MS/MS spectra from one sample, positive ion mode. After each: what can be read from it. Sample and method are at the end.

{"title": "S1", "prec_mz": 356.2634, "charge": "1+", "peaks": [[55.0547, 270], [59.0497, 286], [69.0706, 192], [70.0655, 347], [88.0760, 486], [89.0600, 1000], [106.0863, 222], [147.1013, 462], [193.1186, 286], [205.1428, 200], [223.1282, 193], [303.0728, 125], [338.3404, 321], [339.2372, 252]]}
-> Ion formula probably C16H38NO7+. Observed at 377 s. CE 40.
Peak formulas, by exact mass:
  55.0547: C4H7+
  59.0497: C3H7O+
  69.0706: C5H9+
  89.0600: C4H9O2+
  147.1013: C7H15O3+
  339.2372: C16H35O7+ loss of NH3

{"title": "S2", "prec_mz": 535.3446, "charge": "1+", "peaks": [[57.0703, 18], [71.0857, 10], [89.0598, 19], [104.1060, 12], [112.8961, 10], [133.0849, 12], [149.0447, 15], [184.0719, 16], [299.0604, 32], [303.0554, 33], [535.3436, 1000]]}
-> Likely siloxane background ion. A better scan would help confirm this. Observed at 377 s. CE 40.

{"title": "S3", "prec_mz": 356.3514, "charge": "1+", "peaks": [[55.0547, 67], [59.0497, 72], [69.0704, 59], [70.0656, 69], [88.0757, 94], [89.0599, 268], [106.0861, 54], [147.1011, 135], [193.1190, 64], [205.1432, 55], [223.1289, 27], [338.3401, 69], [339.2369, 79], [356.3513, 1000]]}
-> Ion formula probably C22H46NO2+. The spectrum may be mixed. Observed at 377 s. CE 40.
Peak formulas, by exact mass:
  55.0547: C4H7+
  59.0497: C3H7O+
  69.0704: C5H9+
  70.0656: C4H8N+
  88.0757: C4H10NO+
  106.0861: C4H12NO2+
  356.3513: C22H46NO2+ (precursor)

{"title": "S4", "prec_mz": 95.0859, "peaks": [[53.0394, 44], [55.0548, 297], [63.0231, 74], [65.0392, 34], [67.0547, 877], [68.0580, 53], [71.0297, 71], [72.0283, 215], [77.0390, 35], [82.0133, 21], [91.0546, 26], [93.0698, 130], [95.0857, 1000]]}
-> Ion formula probably C7H11+. Observed at 377 s. CE 40.
Peak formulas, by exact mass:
  53.0394: C4H5+ loss of C3H6
  55.0548: C4H7+ loss of C3H4
  67.0547: C5H7+ loss of C2H4
  95.0857: C7H11+ (precursor)

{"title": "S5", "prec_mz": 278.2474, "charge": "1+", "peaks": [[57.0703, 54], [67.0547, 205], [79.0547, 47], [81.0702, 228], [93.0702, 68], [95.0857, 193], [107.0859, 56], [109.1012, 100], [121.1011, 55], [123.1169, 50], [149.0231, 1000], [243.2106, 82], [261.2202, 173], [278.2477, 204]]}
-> Ion formula probably C18H32NO+. Possibly formed in the source. Observed at 377 s. CE 40.

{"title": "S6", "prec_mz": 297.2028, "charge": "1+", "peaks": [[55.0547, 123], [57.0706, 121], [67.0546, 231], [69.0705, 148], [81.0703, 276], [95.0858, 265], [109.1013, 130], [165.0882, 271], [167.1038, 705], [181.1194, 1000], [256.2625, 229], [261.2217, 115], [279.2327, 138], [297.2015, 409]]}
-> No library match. Formula: undetermined. Low-mass fragments fit 95.0858 C7H11+, 81.0703 C6H9+, 69.0705 C5H9+, 67.0546 C5H7+, 57.0706 C4H9+, 55.0547 C4H7+. The spectrum may be mixed. Observed at 377 s. CE 40.

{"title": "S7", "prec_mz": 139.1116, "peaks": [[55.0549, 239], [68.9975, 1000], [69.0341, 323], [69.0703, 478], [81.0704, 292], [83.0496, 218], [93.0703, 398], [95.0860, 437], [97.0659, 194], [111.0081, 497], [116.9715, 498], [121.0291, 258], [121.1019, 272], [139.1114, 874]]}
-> The ion is C9H15O+. Possibly formed in the source. Observed at 377 s. CE 40.
Peak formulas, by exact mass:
  55.0549: C4H7+ loss of C5H8O
  69.0341: C4H5O+ loss of C5H10
  69.0703: C5H9+ loss of C4H6O
  81.0704: C6H9+ loss of C3H6O
  83.0496: C5H7O+ loss of C4H8
  93.0703: C7H9+ loss of C2H6O
  95.0860: C7H11+ loss of C2H4O
  121.1019: C9H13+ loss of H2O
  139.1114: C9H15O+ (precursor)

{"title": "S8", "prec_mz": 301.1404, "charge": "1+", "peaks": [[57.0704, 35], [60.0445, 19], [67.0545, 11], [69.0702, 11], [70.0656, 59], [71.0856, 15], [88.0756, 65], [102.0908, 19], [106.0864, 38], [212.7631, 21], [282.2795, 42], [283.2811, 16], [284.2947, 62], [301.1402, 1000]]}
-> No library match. Formula: undetermined. Low-mass fragments fit 106.0864 C4H12NO2+, 88.0756 C4H10NO+, 71.0856 C5H11+, 70.0656 C4H8N+, 69.0702 C5H9+, 67.0545 C5H7+, 60.0445 C2H6NO+, 57.0704 C4H9+. Possible markers: 70.0656 (proline immonium). Observed at 378 s. CE 40.

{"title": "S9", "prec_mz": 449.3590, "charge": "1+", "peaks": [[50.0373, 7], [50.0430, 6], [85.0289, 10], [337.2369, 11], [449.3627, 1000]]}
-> Ion formula probably C26H50NaO4+. A better scan would help confirm this. Observed at 378 s. CE 40.

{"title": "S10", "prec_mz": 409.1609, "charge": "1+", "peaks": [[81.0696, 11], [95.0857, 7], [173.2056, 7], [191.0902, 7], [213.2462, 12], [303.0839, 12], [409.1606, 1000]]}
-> Ion formula probably C22H26NaO6+. Observed at 378 s. CE 40.
Candidates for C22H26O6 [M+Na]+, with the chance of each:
  COc1c(OCC=C(C)CCC=C(C)C)c(=O)oc2c(OC(C)=O)cccc12, p=9%
  COc1cccc2c(OCC=C(C)CCC=C(C)C)c(OC(C)=O)c(=O)oc12, p=5%
  COc1cccc2c(OC(C)=O)c(OCC=C(C)CCC=C(C)C)c(=O)oc12, p=3%
  something else, p=83%
Peak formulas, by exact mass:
  81.0696: C6H9+
  95.0857: C7H11+
  303.0839: C14H16NaO6+
  409.1606: C22H26NaO6+ (precursor)

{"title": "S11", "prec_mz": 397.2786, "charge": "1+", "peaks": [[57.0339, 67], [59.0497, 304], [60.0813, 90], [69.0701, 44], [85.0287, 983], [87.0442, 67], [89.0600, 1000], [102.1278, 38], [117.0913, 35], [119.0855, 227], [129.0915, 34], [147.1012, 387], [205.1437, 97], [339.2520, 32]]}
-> Ion formula probably C19H41O8+. Observed at 378 s. CE 40.
Candidates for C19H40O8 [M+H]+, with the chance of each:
  CC(CO)OCC(C)OCC(C)OCC(C)OCC(C)OCCOCCO (in silico), p=7%
  COCC(O)COC(C)COC(C)COC(C)COC(C)COC(C)CO, p=5%
  something else, p=88%
Peak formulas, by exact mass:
  57.0339: C3H5O+
  59.0497: C3H7O+
  69.0701: C5H9+
  85.0287: C4H5O2+
  87.0442: C4H7O2+
  89.0600: C4H9O2+
  119.0855: C9H11+
  147.1012: C7H15O3+
  205.1437: C10H21O4+

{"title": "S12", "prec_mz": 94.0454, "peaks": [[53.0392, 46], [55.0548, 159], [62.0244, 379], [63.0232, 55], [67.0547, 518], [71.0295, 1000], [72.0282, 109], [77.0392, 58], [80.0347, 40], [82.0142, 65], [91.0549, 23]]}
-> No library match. Formula: undetermined. Observed at 378 s. CE 40.

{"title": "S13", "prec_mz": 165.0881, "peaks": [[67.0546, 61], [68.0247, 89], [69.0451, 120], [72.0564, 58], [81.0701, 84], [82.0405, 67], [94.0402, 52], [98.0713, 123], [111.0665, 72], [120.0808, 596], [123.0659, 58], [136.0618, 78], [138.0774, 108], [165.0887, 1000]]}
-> Ion formula probably C6H9N6+. The call may need more than this one scan. Observed at 378 s. CE 40.
Peak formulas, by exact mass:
  69.0451: C3H5N2+ loss of C3H4N4
  82.0405: C3H4N3+ loss of C3H5N3
  94.0402: C4H4N3+ loss of C2H5N3
  98.0713: C4H8N3+ loss of C2HN3
  111.0665: C4H7N4+ loss of C2H2N2
  123.0659: C5H7N4+ loss of CH2N2
  136.0618: C5H6N5+ loss of CH3N
  138.0774: C5H8N5+ loss of HCN
  165.0887: C6H9N6+ (precursor)

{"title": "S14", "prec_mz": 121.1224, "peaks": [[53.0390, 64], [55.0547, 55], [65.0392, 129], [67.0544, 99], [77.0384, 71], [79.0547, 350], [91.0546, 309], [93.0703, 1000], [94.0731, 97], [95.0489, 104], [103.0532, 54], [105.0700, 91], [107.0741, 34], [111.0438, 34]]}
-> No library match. Formula: undetermined. Observed at 378 s. CE 40.

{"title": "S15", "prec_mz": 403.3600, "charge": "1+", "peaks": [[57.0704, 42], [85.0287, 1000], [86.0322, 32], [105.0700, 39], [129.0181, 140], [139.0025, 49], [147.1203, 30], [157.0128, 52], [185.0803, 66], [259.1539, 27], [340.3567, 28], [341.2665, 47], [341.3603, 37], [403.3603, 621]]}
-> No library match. Tentative formulas, best first: C24H51O2S+ (44% of fragment height). Low-mass fragments fit 85.0287 C4H5O2+. Observed at 378 s. CE 40.

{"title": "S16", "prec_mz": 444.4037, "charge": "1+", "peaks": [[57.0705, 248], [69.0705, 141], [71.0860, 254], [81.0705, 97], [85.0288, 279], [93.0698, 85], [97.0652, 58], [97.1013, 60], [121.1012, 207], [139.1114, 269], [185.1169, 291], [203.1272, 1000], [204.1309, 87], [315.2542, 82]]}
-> Ion C26H54NO4+, likely [M+NH4]+ of C26H50O4; structure open. Class: Fatty Acyls. Observed at 378 s. CE 40.
Candidates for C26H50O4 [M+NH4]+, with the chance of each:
  bis (2ethylhexyl) sebacate, CCCCC(CC)COC(=O)CCCCCCCCC(=O)OCC(CC)CCCC, p=22%
  Dioctyl sebacate, CCCCCCCCOC(=O)CCCCCCCCC(=O)OCCCCCCCC, p=8%
  something else, p=70%
Peak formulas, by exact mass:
  57.0705: C4H9+
  69.0705: C5H9+
  71.0860: C5H11+
  81.0705: C6H9+
  85.0288: C4H5O2+
  93.0698: C7H9+
  97.0652: C6H9O+
  97.1013: C7H13+
  121.1012: C9H13+
  139.1114: C9H15O+
  185.1169: C10H17O3+
  203.1272: C10H19O4+
  315.2542: C18H35O4+

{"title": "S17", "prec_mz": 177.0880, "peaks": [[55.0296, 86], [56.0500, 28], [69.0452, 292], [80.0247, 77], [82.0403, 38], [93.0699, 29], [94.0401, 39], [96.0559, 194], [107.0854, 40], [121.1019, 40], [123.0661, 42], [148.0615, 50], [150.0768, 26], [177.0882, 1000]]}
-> The ion is C9H14NaO2+. This ion alone may not settle the call. Observed at 378 s. CE 40.

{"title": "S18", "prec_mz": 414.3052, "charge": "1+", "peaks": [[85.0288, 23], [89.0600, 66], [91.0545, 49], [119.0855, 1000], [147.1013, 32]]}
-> Ion C19H44NO8+, likely [M+NH4]+ of C19H40O8; structure open. Observed at 379 s. CE 40.
Peak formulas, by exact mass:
  89.0600: C4H9O2+
  91.0545: C7H7+
  119.0855: C9H11+

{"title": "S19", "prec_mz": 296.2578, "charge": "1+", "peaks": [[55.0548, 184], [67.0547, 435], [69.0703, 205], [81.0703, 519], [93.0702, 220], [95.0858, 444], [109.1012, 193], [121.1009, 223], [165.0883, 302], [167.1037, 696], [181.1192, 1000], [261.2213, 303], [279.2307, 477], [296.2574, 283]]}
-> The ion is C18H34NO2+. Observed at 379 s. CE 40.
Peak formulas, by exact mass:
  55.0548: C4H7+
  67.0547: C5H7+
  69.0703: C5H9+
  81.0703: C6H9+
  93.0702: C7H9+
  95.0858: C7H11+
  109.1012: C8H13+
  121.1009: C9H13+
  261.2213: C18H29O+ loss of H2O + NH3
  296.2574: C18H34NO2+ (precursor)

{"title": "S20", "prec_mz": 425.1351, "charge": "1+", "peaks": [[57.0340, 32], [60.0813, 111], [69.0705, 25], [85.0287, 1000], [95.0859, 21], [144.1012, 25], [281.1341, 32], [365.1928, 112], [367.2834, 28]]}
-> Tentatively Cc1ccc(C2OC3COC(c4ccc(C)cc4)OC3C(C(O)CO)O2)cc1 (C22H26O6, [M+K]+). This ion alone may not settle the call. The spectrum may be mixed. Observed at 379 s. CE 40.
Peak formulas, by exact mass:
  85.0287: C4H5O2+

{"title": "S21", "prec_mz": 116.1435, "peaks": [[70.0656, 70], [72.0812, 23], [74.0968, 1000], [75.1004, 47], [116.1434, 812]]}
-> Ion C7H18N+, likely [M+H]+ of C7H17N; structure open. Class: Organonitrogen compounds. Observed at 379 s. CE 40.
Candidates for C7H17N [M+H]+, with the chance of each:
  Butylisopropylamine, CCCCNC(C)C, p=17%
  methanidyl(dipropyl)azanium, [CH2-][NH+](CCC)CCC, p=3%
  something else, p=80%
Peak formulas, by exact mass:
  74.0968: C4H12N+ loss of C3H6
  116.1434: C7H18N+ (precursor)

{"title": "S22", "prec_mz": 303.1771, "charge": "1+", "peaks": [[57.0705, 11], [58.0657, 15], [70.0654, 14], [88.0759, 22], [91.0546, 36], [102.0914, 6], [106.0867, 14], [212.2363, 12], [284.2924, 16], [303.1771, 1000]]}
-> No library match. Formula: undetermined. Low-mass fragments fit 106.0867 C4H12NO2+, 102.0914 C5H12NO+, 91.0546 C7H7+, 88.0759 C4H10NO+, 70.0654 C4H8N+, 58.0657 C3H8N+, 57.0705 C4H9+. Possible markers: 91.0546 (benzyl or tropylium), 70.0654 (proline immonium). Observed at 379 s. CE 40.

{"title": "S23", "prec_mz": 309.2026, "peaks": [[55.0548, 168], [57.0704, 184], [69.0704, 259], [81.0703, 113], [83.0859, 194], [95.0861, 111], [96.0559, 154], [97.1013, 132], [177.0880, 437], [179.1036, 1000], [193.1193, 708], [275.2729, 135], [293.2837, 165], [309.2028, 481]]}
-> Ion formula probably C16H30NaO4+. The call may need more than this one scan. Observed at 379 s. CE 40.
Peak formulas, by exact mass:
  55.0548: C4H7+
  57.0704: C4H9+
  69.0704: C5H9+
  81.0703: C6H9+
  83.0859: C6H11+
  95.0861: C7H11+
  97.1013: C7H13+
  177.0880: C9H14NaO2+
  179.1036: C9H16NaO2+
  193.1193: C10H18NaO2+
  309.2028: C16H30NaO4+ (precursor)

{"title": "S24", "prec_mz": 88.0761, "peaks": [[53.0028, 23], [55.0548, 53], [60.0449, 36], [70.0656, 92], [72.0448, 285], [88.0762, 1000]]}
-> Ion C4H10NO+, likely [M+H]+ of C4H9NO; structure open. The spectrum may be mixed. Observed at 379 s. CE 40.
Candidates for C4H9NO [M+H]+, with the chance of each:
  Butyramide, CCCC(N)=O, p=18%
  Dimethylacetamide, CC(=O)N(C)C, p=15%
  Isobutyramide, CC(C)C(N)=O, p=6%
  3-aminobut-3-en-1-ol, C=C(N)CCO, p=6%
  something else, p=55%
Peak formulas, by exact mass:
  60.0449: C2H6NO+ loss of C2H4
  70.0656: C4H8N+ loss of H2O
  72.0448: C3H6NO+ loss of CH4
  88.0762: C4H10NO+ (precursor)

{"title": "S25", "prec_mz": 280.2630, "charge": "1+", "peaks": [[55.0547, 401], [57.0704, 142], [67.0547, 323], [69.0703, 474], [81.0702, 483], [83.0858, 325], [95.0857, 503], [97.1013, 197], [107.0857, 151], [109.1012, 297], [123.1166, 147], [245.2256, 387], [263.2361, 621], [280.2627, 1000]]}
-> The ion is C18H34NO+. Observed at 379 s. CE 40.
Peak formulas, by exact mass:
  55.0547: C4H7+
  57.0704: C4H9+
  67.0547: C5H7+
  69.0703: C5H9+
  81.0702: C6H9+
  83.0858: C6H11+
  95.0857: C7H11+
  97.1013: C7H13+
  107.0857: C8H11+
  109.1012: C8H13+
  123.1166: C9H15+
  280.2627: C18H34NO+ (precursor)

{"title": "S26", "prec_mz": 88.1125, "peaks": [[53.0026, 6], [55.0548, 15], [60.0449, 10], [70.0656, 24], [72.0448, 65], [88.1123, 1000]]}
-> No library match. Formula: undetermined. Observed at 379 s. CE 40.

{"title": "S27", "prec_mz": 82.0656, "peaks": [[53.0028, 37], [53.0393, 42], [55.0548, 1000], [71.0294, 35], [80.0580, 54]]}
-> Ion formula probably C5H8N+. Observed at 380 s. CE 40.
Peak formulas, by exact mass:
  53.0393: C4H5+ loss of CH3N
  55.0548: C4H7+ loss of HCN

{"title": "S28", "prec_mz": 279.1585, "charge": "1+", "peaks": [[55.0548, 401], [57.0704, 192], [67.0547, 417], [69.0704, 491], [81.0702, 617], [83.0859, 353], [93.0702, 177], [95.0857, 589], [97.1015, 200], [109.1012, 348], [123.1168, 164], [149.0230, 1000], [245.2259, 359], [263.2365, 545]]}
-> [M+H]+ of C16H22O4; a weak lead is Dibutyl phthalate, CCCCOC(=O)c1ccccc1C(=O)OCCCC or something close to it. Class: Benzene and substituted derivatives. Observed at 380 s. CE 40.
Candidates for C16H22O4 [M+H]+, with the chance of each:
  Dibutyl phthalate, CCCCOC(=O)c1ccccc1C(=O)OCCCC, p=63%
  Diisobutyl phthalate, CC(C)COC(=O)c1ccccc1C(=O)OCC(C)C, p=6%
  something else, p=31%
Peak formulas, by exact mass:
  55.0548: C4H7+
  57.0704: C4H9+
  67.0547: C5H7+
  69.0704: C5H9+
  81.0702: C6H9+
  83.0859: C6H11+
  93.0702: C7H9+
  95.0857: C7H11+
  97.1015: C7H13+
  109.1012: C8H13+
  123.1168: C9H15+
  149.0230: C8H5O3+

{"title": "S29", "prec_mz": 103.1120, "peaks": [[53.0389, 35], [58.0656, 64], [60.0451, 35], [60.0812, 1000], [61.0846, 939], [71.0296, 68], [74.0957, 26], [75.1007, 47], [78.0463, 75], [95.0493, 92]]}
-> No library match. Formula: undetermined. Low-mass fragments fit 60.0812 C3H10N+, 58.0656 C3H8N+. The spectrum may be mixed. Observed at 380 s. CE 40.

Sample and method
Species: Homo sapiens
Acquired on: Thermo Orbitrap Exploris 120
Preparation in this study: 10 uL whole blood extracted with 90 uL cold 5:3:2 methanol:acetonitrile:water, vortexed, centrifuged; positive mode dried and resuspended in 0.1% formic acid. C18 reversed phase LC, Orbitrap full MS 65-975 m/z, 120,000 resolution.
Material: whole blood
Method: positive ion mode, C18
This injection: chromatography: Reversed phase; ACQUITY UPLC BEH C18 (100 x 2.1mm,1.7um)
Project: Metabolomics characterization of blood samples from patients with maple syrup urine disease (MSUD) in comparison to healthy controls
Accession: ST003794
